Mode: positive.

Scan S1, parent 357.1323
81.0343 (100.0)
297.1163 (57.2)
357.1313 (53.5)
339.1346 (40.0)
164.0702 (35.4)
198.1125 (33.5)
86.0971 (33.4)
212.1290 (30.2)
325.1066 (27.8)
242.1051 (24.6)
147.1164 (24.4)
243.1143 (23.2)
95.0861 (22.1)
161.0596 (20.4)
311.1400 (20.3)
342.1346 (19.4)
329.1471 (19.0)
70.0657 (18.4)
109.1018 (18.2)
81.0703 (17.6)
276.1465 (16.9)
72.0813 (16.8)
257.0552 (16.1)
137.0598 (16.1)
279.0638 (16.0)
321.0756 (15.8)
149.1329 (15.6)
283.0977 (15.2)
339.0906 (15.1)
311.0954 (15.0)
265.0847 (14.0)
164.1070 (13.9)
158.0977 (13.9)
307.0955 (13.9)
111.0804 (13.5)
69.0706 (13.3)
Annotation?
Losses from the precursor: CH4O to 325.1066. By mass alone: 158.0977 C11H12N+, 149.1329 C11H17+, 109.1018 C8H13+, 95.0861 C7H11+, 86.0971 C5H12N+, 81.0703 C6H9+, 81.0343 C5H5O+, 72.0813 C4H10N+, 70.0657 C4H8N+, 69.0706 C5H9+. Often a marker: 86.0971 (leucine or isoleucine immonium), 70.0657 (proline immonium); isomers are possible. RT = 10.3 min

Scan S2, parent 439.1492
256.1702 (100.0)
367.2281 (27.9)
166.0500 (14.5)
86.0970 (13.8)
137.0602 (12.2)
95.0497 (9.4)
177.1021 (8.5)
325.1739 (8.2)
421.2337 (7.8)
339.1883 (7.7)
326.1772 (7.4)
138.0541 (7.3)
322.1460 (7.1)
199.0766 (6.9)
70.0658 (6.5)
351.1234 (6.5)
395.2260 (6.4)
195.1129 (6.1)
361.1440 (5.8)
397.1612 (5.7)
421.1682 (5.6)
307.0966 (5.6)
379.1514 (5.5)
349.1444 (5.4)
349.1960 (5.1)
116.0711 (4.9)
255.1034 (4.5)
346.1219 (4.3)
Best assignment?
By mass alone: 95.0497 C6H7O+, 86.0970 C5H12N+, 70.0658 C4H8N+. RT = 10.2 min

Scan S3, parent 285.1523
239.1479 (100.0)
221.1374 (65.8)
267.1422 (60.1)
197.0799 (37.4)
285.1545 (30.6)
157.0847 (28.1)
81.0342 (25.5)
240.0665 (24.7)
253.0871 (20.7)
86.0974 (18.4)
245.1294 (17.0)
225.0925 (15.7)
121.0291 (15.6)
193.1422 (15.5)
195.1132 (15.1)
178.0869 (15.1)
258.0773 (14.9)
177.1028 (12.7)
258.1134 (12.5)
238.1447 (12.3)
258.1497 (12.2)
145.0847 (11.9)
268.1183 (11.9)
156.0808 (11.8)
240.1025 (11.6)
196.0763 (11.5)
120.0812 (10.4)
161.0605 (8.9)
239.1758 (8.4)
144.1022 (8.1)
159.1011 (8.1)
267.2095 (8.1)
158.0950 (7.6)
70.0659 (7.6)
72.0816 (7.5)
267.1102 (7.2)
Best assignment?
Losses from the precursor: H2O to 267.1422, CH2O2 to 239.1479, CH2O2 + H2O to 221.1374. By mass alone: 144.1022 C7H14NO2+, 81.0342 C5H5O+, 72.0816 C4H10N+, 70.0659 C4H8N+. RT = 10.1 min

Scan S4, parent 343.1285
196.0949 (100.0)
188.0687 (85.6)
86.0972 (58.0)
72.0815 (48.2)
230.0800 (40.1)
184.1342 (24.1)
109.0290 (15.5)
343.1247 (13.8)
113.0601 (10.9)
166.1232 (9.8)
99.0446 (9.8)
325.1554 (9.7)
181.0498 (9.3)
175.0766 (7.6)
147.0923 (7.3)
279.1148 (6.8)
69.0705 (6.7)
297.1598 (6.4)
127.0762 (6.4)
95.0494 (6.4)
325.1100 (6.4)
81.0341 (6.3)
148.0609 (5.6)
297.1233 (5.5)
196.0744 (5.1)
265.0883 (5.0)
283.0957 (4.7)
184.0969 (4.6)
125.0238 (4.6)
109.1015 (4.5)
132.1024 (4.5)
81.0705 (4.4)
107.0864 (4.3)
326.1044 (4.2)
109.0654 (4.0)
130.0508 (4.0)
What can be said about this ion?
Ion formula probably C18H19N2O5+. Another ion of the same compound would help confirm this. (p = 0.61). RT = 10.3 min.
Annotated peaks: 69.0705 C5H9+; 72.0815 C4H10N+; 81.0341 C5H5O+; 81.0705 C6H9+; 86.0972 C5H12N+; 95.0494 C6H7O+; 99.0446 C5H7O2+; 107.0864 C8H11+; 109.0290 C6H5O2+; 109.0654 C7H9O+; 109.1015 C8H13+; 113.0601 C6H9O2+; 125.0238 C6H5O3+; 127.0762 C7H11O2+; 130.0508 C5H8NO3+; 147.0923 C9H11N2+; 148.0609 C5H10NO4+; 175.0766 C11H11O2+; 181.0498 C9H9O4+; 184.0969 C9H14NO3+; 279.1148 C17H15N2O2+ (loss of CH2O2 + H2O); 326.1044 C18H16NO5+ (loss of NH3)

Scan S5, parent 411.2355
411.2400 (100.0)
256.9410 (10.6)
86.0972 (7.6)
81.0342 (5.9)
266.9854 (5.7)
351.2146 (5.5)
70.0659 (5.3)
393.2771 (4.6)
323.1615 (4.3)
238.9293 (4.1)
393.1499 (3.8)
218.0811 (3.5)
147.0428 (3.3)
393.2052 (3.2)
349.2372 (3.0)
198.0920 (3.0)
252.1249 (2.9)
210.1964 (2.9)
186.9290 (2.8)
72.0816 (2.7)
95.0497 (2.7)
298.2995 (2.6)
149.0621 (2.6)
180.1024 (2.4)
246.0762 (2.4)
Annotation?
By mass alone: 95.0497 C6H7O+, 86.0972 C5H12N+, 81.0342 C5H5O+, 72.0816 C4H10N+, 70.0659 C4H8N+. Often a marker: 86.0972 (leucine or isoleucine immonium), 70.0659 (proline immonium); isomers are possible. RT = 10.3 min

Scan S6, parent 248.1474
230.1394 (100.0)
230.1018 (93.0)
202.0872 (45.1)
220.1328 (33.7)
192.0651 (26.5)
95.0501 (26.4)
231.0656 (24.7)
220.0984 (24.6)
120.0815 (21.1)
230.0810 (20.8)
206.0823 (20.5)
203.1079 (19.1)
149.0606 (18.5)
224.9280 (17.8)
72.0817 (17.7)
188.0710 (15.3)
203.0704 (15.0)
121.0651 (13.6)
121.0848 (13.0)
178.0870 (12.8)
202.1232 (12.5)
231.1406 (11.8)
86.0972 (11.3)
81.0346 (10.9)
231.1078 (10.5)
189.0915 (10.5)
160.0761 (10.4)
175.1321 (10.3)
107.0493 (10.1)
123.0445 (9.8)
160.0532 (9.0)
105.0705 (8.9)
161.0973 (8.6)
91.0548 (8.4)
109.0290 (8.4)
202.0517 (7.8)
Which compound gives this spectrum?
By mass alone: 120.0815 C8H10N+, 105.0705 C8H9+, 91.0548 C7H7+, 86.0972 C5H12N+. Often a marker: 120.0815 (phenylalanine immonium); isomers are possible. RT = 10.2 min

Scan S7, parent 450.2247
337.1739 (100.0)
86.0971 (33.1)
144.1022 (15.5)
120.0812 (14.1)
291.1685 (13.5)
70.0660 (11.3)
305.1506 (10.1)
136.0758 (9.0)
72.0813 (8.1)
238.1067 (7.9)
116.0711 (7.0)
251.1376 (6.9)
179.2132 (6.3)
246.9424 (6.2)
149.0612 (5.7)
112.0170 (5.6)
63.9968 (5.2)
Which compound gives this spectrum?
By mass alone: 144.1022 C7H14NO2+, 136.0758 C8H10NO+, 120.0812 C8H10N+, 116.0711 C5H10NO2+, 86.0971 C5H12N+, 72.0813 C4H10N+. Often a marker: 86.0971 (leucine or isoleucine immonium); isomers are possible. RT = 10.2 min

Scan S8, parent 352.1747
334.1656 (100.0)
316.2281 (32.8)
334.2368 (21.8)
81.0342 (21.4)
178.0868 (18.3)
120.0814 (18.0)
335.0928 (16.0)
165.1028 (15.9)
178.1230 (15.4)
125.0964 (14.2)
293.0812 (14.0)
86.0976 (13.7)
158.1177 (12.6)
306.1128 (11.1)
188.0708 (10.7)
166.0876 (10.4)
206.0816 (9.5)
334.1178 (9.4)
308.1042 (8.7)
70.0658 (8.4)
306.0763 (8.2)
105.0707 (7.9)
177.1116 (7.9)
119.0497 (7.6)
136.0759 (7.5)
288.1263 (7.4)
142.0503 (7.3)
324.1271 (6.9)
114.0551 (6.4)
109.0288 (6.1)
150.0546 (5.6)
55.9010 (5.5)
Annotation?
Ion formula probably C18H26NO6+. (p = 0.66). RT = 10.1 min.
Structure candidates for C18H25NO6 [M+H]+, most likely first: 19% Senecionine N-oxide, CC=C1CC(C)C(C)(O)C(=O)OCC2=CC[N+]3([O-])CCC(OC1=O)C23; 81% something else
Annotated peaks: 70.0658 C4H8N+; 81.0342 C5H5O+; 86.0976 C5H12N+; 105.0707 C8H9+; 109.0288 C6H5O2+; 114.0551 C5H8NO2+; 119.0497 C8H7O+; 120.0814 C8H10N+; 125.0964 C8H13O+; 136.0759 C8H10NO+; 142.0503 C6H8NO3+; 158.1177 C8H16NO2+; 166.0876 C9H12NO2+; 178.0868 C10H12NO2+; 178.1230 C11H16NO+; 188.0708 C11H10NO2+; 206.0816 C11H12NO3+; 334.1656 C18H24NO5+ (loss of H2O)

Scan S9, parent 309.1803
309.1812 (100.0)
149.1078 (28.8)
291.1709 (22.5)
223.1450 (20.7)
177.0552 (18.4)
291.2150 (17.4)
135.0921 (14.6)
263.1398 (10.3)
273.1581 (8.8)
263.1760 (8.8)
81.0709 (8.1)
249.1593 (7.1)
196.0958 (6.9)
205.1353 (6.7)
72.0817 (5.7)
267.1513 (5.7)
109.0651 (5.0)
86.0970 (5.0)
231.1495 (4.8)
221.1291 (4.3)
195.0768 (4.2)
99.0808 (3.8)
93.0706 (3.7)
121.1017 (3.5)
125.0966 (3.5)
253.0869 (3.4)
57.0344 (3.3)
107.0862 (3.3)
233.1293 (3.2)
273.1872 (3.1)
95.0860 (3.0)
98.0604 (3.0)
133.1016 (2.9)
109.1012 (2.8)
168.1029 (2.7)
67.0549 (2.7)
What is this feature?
Ion formula probably C16H25N2O4+. This spectrum alone may not be enough to confirm it. (p = 0.56). RT = 10.2 min.
Annotated peaks: 57.0344 C3H5O+; 67.0549 C5H7+; 72.0817 C4H10N+; 81.0709 C6H9+; 86.0970 C5H12N+; 93.0706 C7H9+; 95.0860 C7H11+; 98.0604 C5H8NO+; 99.0808 C6H11O+; 107.0862 C8H11+; 109.0651 C7H9O+; 109.1012 C8H13+; 121.1017 C9H13+; 125.0966 C8H13O+; 133.1016 C10H13+; 135.0921 C8H11N2+; 149.1078 C9H13N2+; 168.1029 C9H14NO2+; 177.0552 C10H9O3+; 195.0768 C9H11N2O3+; 205.1353 C12H17N2O+; 221.1291 C12H17N2O2+ (loss of C4H8O2); 223.1450 C12H19N2O2+ (loss of C4H6O2); 231.1495 C14H19N2O+ (loss of C2H6O3); 233.1293 C13H17N2O2+ (loss of C3H8O2); 263.1398 C14H19N2O3+ (loss of C2H6O); 263.1760 C15H23N2O2+ (loss of CH2O2); 291.1709 C16H23N2O3+ (loss of H2O); 309.1812 C16H25N2O4+ precursor

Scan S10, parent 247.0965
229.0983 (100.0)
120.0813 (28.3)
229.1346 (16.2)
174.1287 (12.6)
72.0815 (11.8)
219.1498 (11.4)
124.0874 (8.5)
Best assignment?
By mass alone: 124.0874 C6H10N3+, 72.0815 C4H10N+. RT = 10.2 min

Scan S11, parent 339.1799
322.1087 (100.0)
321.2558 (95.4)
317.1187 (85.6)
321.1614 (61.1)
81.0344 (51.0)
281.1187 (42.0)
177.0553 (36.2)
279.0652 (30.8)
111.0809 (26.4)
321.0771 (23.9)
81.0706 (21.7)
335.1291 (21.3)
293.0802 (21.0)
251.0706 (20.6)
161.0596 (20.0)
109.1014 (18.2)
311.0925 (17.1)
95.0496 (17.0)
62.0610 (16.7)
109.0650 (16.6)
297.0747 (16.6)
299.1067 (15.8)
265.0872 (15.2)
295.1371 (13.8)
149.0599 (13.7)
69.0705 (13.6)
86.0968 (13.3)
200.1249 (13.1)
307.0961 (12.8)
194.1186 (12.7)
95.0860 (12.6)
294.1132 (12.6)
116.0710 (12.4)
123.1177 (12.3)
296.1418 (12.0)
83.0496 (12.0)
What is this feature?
By mass alone: 123.1177 C9H15+, 116.0710 C5H10NO2+, 111.0809 C7H11O+, 109.1014 C8H13+, 109.0650 C7H9O+, 95.0860 C7H11+, 95.0496 C6H7O+, 86.0968 C5H12N+, 83.0496 C5H7O+, 81.0706 C6H9+, 81.0344 C5H5O+, 69.0705 C5H9+. RT = 10.2 min

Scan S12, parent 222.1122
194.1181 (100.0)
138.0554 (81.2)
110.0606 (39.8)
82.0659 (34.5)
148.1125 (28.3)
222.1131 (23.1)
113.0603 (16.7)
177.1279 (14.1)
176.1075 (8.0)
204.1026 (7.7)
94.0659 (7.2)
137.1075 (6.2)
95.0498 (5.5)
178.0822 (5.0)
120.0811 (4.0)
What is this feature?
C12H16NO3+; most likely C12H15NO3 as [M+H]+. No structure assigned. This scan alone may not settle the call. (p = 0.75). RT = 10.2 min.
Structure candidates for C12H15NO3 [M+H]+, most likely first: 37% CCC(C)C1C(=O)OCc2ccc(C=O)n21; 3% Cc1ccc(C=O)n1C1C(=O)OC(C)C1C (in silico); 60% something else
Annotated peaks: 82.0659 C5H8N+; 94.0659 C6H8N+; 95.0498 C6H7O+; 110.0606 C6H8NO+; 113.0603 C6H9O2+; 120.0811 C8H10N+; 138.0554 C7H8NO2+ (loss of C5H8O); 148.1125 C10H14N+ (loss of C2H2O3); 176.1075 C11H14NO+ (loss of CH2O2); 194.1181 C11H16NO2+ (loss of CO); 204.1026 C12H14NO2+ (loss of H2O); 222.1131 C12H16NO3+ precursor

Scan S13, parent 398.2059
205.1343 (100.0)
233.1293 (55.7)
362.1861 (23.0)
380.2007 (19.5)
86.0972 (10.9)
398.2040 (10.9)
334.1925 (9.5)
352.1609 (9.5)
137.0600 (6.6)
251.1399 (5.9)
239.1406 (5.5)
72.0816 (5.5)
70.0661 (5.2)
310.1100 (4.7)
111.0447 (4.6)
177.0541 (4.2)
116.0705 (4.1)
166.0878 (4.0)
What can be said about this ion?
C22H28N3O4+; most likely C22H27N3O4 as [M+H]+. No structure assigned. (p = 0.79). RT = 10.3 min.
Annotated peaks: 70.0661 C4H8N+; 72.0816 C4H10N+; 86.0972 C5H12N+; 111.0447 C6H7O2+; 116.0705 C5H10NO2+; 137.0600 C8H9O2+; 166.0878 C9H12NO2+; 205.1343 C12H17N2O+; 233.1293 C13H17N2O2+; 239.1406 C12H19N2O3+; 251.1399 C13H19N2O3+; 334.1925 C21H24N3O+ (loss of CH2O2 + H2O)

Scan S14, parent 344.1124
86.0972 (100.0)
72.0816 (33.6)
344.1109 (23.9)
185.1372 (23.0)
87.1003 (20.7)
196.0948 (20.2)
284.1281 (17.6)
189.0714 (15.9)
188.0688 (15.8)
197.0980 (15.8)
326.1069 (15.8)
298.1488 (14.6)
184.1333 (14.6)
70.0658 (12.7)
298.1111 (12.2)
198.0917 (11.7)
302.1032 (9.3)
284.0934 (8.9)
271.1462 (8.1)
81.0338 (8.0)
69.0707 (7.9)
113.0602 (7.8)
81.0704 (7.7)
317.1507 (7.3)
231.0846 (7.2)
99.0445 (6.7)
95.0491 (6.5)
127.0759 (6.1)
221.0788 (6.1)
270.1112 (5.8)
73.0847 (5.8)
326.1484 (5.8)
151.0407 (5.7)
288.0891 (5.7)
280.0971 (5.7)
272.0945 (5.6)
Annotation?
Ion formula probably C18H18NO6+. RT = 10.3 min

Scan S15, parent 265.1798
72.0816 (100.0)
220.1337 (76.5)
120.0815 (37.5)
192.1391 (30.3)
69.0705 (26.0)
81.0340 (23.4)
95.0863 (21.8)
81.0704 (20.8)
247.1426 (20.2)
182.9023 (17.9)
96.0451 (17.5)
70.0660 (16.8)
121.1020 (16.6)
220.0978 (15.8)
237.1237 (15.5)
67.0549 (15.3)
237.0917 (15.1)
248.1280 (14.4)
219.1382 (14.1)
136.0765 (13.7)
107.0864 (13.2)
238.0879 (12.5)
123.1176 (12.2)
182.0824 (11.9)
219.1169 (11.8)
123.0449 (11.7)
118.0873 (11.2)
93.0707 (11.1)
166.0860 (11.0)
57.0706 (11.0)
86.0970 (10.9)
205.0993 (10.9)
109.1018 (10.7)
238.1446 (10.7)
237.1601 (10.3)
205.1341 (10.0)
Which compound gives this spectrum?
Losses from the precursor: C2H6O to 219.1382. By mass alone: 123.1176 C9H15+, 123.0449 C7H7O2+, 121.1020 C9H13+, 109.1018 C8H13+, 107.0864 C8H11+, 95.0863 C7H11+, 93.0707 C7H9+, 86.0970 C5H12N+, 81.0704 C6H9+, 81.0340 C5H5O+, 72.0816 C4H10N+, 70.0660 C4H8N+, 69.0705 C5H9+, 67.0549 C5H7+, 57.0706 C4H9+. Often a marker: 70.0660 (proline immonium); isomers are possible. RT = 10.2 min

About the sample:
Source given for the study: cereal vinegar sediment (food)
Mass spectrometer: Q Exactive HF-X
Sample: material: cereal vinegar sediment; method: positive mode, HSS T3, Q Exactive HF-X; extract: 80% methanol
Title: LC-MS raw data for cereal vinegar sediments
Keywords: cereal vinegar sediment, LC-MS
MassIVE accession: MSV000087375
